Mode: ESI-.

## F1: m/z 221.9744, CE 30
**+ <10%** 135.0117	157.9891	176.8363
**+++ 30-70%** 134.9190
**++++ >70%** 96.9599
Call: Likely inorganic or metal-containing ion. Observed at 0.7 min.

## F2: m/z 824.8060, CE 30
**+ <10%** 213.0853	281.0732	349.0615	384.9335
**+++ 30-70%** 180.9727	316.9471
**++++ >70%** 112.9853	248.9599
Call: Reads as salt cluster ion (C12H12O24Na9K2-). Observed at 0.6 min.

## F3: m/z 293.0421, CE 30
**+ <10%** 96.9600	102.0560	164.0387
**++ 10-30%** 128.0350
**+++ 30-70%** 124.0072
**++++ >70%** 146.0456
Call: No formula scored well. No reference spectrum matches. Observed at 0.8 min.

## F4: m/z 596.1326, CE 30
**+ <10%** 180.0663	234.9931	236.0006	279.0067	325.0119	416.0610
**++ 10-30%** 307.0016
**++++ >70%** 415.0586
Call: No formula scored well. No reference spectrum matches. Observed at 1.0 min.

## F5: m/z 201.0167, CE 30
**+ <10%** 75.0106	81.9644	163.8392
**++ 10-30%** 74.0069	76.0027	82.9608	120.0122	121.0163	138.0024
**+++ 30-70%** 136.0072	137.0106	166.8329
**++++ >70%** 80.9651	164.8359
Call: Ion formula probably C5H10ClO6-. This ion alone may not settle the call. Much of the strong signal is not assigned to this ion. The spectrum may be mixed. Observed at 0.7 min.

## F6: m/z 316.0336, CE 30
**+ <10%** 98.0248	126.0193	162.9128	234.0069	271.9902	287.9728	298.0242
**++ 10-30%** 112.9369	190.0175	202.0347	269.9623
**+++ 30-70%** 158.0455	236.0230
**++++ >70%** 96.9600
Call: Candidate ion formulas, none certain: C8H14NO10S-, score 0.52. If right, neutral C8H15NO10S, [M-H]-. Under C8H14NO10S-: main product ions: 298.0242 C8H12NO9S-, 236.0230 C7H10NO6S-, 234.0069 C7H8NO6S-, 202.0347 C7H8NO6-, 190.0175 C6H8NO4S-, 158.0455 C6H8NO4-, 126.0193 C5H4NO3-, 98.0248 C4H4NO2-, 96.9600 HO4S-. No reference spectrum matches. The spectrum may be mixed. Observed at 1.0 min.

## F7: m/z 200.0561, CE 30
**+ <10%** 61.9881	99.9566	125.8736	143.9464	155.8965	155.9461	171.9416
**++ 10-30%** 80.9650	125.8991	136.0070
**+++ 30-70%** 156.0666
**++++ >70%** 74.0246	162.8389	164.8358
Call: Ion formula probably C8H10NO5-. The spectrum may be mixed. Observed at 1.5 min.

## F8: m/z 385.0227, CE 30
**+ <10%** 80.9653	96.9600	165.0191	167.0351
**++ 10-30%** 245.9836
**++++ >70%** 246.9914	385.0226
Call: C15H13O10S-; most likely C15H14O10S as [M-H]-. No structure assigned. Observed at 1.2 min.
Ranked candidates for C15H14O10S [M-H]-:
0.13 O=S(=O)(O)OC1Cc2cc(O)cc(O)c2OC1c1cc(O)c(O)c(O)c1
0.07 O=S(=O)(O)Oc1c(O)cc(C2Oc3cc(O)cc(O)c3CC2O)cc1O
0.05 O=S(=O)(O)OC1Cc2c(O)cc(O)cc2OC1c1cc(O)c(O)c(O)c1 (in silico)
0.75 not listed
Peak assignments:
96.9600 = HO4S-
165.0191 = C8H5O4-
167.0351 = C8H7O4-
245.9836 = C8H6O7S-•
246.9914 = C8H7O7S-
385.0226 = precursor

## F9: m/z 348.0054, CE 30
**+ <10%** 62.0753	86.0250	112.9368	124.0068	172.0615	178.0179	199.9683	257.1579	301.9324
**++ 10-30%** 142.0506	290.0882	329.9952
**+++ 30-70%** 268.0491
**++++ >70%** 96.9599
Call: Mass differences fit H2O to 329.9952, SO3 to 268.0491. Candidate ion formulas, none certain: C10H11N3O7PS-, score 0.46. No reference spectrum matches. Observed at 0.9 min.

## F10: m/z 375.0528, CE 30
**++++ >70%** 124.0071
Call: Candidate ion formulas, none certain: C12H16N4O6PS-, score 0.54; C10H19N2O9S2-, score 0.25. If right, neutral C12H17N4O6PS, [M-H]-. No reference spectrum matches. Observed at 0.7 min.

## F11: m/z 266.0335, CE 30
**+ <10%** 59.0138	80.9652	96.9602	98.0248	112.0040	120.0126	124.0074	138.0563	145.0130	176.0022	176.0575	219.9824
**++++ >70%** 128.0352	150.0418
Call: Ion formula probably C8H12NO7S-. This ion alone may not settle the call. Observed at 1.0 min.
Peak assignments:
59.0138 = C2H3O2-
80.9652 = HO3S-
96.9602 = HO4S-
98.0248 = C4H4NO2-
112.0040 = C4H2NO3-
124.0074 = C2H6NO3S-
128.0352 = C5H6NO3-
138.0563 = C7H8NO2-
145.0130 = C5H5O5-
176.0022 = C5H6NO4S-

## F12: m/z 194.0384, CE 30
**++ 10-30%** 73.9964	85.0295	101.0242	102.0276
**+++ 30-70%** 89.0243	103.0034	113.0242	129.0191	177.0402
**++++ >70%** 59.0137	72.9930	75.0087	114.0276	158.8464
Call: Tentatively 2,3,4,5-tetrahydroxy-6-oxohexanoic acid, O=CC(O)C(O)C(O)C(O)C(=O)O or a related isomer (C6H10O7, [M-H]-). The selected precursor is its M+1 isotope peak. Observed at 0.6 min.

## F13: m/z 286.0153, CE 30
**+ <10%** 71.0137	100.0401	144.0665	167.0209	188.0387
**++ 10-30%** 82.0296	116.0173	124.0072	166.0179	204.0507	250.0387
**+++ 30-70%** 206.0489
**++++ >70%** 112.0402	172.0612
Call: C8H13ClNO6S-; most likely C8H13NO6S as [M+Cl]-. No structure assigned. This ion alone may not settle the call. Observed at 0.7 min.
Peak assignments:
71.0137 = C3H3O2-
82.0296 = C4H4NO-
100.0401 = C4H6NO2-
112.0402 = C5H6NO2-
116.0173 = C4H6NOS-
124.0072 = C2H6NO3S-
144.0665 = C6H10NO3-
166.0179 = C4H8NO4S-
172.0612 = C7H10NO4-
188.0387 = C7H10NO3S-
204.0507 = C7H10NO6-
206.0489 = C7H12NO4S-
250.0387 = C8H12NO6S-

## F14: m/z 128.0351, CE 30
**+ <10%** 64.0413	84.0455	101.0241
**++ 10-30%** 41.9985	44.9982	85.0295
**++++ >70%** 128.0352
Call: [M-H]- of C5H7NO3; best candidate, uncertain: dimethadione, CC1(C)OC(=O)N=C1O. The spectrum may be mixed. Observed at 0.3 min.
Ranked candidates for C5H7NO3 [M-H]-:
0.68 dimethadione, CC1(C)OC(=O)N=C1O
0.04 2-methyl-4-oxoazetidine-2-carboxylic acid, CC1(C(=O)O)CC(=O)N1
0.28 not listed
Peak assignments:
41.9985 = CNO-
44.9982 = CHO2-
84.0455 = C4H6NO-
85.0295 = C4H5O2-
101.0241 = C4H5O3-
128.0352 = precursor

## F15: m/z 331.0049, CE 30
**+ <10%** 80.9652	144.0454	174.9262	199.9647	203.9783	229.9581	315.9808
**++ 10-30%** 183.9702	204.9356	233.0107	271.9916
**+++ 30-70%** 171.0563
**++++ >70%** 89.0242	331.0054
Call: Candidate ion formulas, none certain: C10H7N2O11-, score 0.72. If right, neutral C10H8N2O11, [M-H]-. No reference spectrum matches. The spectrum may be mixed. Observed at 1.7 min.

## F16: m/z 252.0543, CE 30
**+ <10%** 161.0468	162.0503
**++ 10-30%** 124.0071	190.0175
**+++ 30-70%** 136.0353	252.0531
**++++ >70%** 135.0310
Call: Ion formula C8H14NO6S-; adduct and structure open. This ion alone may not settle the call. The spectrum may be mixed. Observed at 1.1 min.

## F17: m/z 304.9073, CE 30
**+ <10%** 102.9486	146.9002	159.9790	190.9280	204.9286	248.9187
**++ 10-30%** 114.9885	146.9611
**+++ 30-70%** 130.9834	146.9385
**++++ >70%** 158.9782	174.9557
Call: Likely inorganic or metal-containing ion. Observed at 0.5 min.

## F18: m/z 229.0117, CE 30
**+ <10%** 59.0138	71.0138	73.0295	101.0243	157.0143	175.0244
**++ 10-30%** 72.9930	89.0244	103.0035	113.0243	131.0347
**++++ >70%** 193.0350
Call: [M+Cl]- of C6H10O7; probably sorbosonic acid, O=C(O)C(=O)C(O)C(O)C(O)CO or a near isomer. Observed at 0.7 min.
Ranked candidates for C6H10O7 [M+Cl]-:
0.73 sorbosonic acid, O=C(O)C(=O)C(O)C(O)C(O)CO
0.09 Glucuronic acid, O=C(O)C1OC(O)C(O)C(O)C1O
0.05 2,3,5-trihydroxy-2-(hydroxymethyl)-4-oxopentanoic acid, O=C(CO)C(O)C(O)(CO)C(=O)O
0.13 not listed
Peak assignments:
59.0138 = C2H3O2-
72.9930 = C2HO3-
73.0295 = C3H5O2-
89.0244 = C3H5O3-
101.0243 = C4H5O3-
103.0035 = C3H3O4-
113.0243 = C5H5O3-
131.0347 = C5H7O4-
157.0143 = C6H5O5-
193.0350 = C6H9O7-

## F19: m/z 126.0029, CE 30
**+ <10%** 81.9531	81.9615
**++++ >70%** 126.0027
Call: Likely inorganic or metal-containing ion. Observed at 0.8 min.

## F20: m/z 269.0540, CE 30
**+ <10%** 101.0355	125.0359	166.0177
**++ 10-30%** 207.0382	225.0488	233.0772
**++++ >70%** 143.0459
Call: C8H14ClN2O6-; most likely C8H14N2O6 as [M+Cl]-. No structure assigned. This scan alone may not settle the call. Observed at 0.7 min.
Ranked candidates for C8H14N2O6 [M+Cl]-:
0.22 O=CNCC(=O)NC1OC(CO)C(O)C1O
0.09 O=CNCC(=O)NC1OCC(O)C(O)C1O (in silico)
0.05 NC(=O)CN(C=O)C1OC(CO)C(O)C1O
0.64 not listed
Peak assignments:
101.0355 = C3H5N2O2-
143.0459 = C5H7N2O3-
233.0772 = C8H13N2O6-

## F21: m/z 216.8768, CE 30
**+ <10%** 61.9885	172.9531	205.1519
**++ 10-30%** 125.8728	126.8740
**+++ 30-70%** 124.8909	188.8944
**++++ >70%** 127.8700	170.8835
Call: Likely inorganic or metal-containing ion. Observed at 0.3 min.

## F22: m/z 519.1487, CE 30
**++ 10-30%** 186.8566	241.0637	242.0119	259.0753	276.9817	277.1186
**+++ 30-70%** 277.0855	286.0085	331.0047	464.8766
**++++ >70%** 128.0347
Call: Candidate ion formulas, none certain: C20H28ClN4O10-, score 0.09. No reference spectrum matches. The spectrum may be mixed. Observed at 1.6 min.

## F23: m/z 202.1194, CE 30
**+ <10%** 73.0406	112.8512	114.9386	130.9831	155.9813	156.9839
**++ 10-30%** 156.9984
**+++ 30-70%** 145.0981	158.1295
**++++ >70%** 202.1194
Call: Tentatively GK dipeptide, NCCCCC(NC(=O)CN)C(=O)O or a related isomer (C8H17N3O3, [M-H]-). Observed at 0.5 min.
Ranked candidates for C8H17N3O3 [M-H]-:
0.70 GK dipeptide, NCCCCC(NC(=O)CN)C(=O)O
0.03 N(6)-glycyl-lysine, NCC(=O)NCCCCC(N)C(=O)O
0.27 not listed
Peak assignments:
73.0406 = C2H5N2O-
145.0981 = C6H13N2O2-
158.1295 = C7H16N3O-
202.1194 = precursor

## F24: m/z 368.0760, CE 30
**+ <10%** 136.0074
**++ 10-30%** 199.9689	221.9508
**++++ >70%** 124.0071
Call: Candidate ion formulas, none certain: C11H18N3O9S-, score 0.28. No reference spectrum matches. Observed at 0.7 min.

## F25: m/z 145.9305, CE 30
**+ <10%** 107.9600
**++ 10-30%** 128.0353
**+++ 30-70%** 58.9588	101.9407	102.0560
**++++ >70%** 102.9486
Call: Likely inorganic or metal-containing ion. Observed at 1.5 min.

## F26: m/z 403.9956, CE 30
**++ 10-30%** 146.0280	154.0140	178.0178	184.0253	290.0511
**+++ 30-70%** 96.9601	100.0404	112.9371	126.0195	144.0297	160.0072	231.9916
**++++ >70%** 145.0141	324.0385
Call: Mass differences fit SO3 to 324.0385. Candidate ion formulas, none certain: C10H14NO12S2-, score 0.08. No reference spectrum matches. Observed at 1.2 min.

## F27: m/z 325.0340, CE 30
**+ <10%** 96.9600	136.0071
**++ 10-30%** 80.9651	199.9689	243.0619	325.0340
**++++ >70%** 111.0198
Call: Candidate ion formulas, none certain: C9H13N2O9S-, score 0.70. Under C9H13N2O9S-: peaks explained: 243.0619 C9H11N2O6-, 136.0071 C3H6NO3S-, 111.0198 C4H3N2O2-, 80.9651 HO3S-. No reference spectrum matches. Observed at 0.7 min.

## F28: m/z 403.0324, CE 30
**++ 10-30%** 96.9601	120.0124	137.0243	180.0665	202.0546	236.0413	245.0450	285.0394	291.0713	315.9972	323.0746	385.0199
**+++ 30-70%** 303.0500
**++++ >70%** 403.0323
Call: Candidate ion formulas, none certain: C9H16N4O10PS-, score 0.12. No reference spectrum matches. Observed at 1.0 min.

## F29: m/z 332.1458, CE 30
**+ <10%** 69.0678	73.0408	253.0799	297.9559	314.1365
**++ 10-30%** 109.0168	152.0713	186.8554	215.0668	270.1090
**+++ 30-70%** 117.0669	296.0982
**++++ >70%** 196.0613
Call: Tentatively Thr-Asp-Val, CC(C)C(NC(=O)C(CC(=O)O)NC(=O)C(N)C(C)O)C(=O)O or a related isomer (C13H23N3O7, [M-H]-). Observed at 1.5 min.
Ranked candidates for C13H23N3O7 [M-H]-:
0.52 Thr-Asp-Val, CC(C)C(NC(=O)C(CC(=O)O)NC(=O)C(N)C(C)O)C(=O)O
0.48 not listed
Peak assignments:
73.0408 = C2H5N2O-
109.0168 = C5H3NO2-•
117.0669 = C4H9N2O2-
152.0713 = C8H10NO2-
196.0613 = C9H10NO4-
215.0668 = C8H11N2O5-
270.1090 = C11H16N3O5-

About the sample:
Sample origin: Mus musculus
MS platform: Thermo Orbitrap Exploris 120
Preparation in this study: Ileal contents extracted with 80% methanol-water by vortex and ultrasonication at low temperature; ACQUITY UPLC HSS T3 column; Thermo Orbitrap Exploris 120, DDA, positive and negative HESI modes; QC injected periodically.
Sample metadata: dose: 0 mg/kg; treatment: saline control (gavage); time: 8 weeks; strain: C57BL/6J; extract: 80% methanol-water; material: ileal contents
Dataset: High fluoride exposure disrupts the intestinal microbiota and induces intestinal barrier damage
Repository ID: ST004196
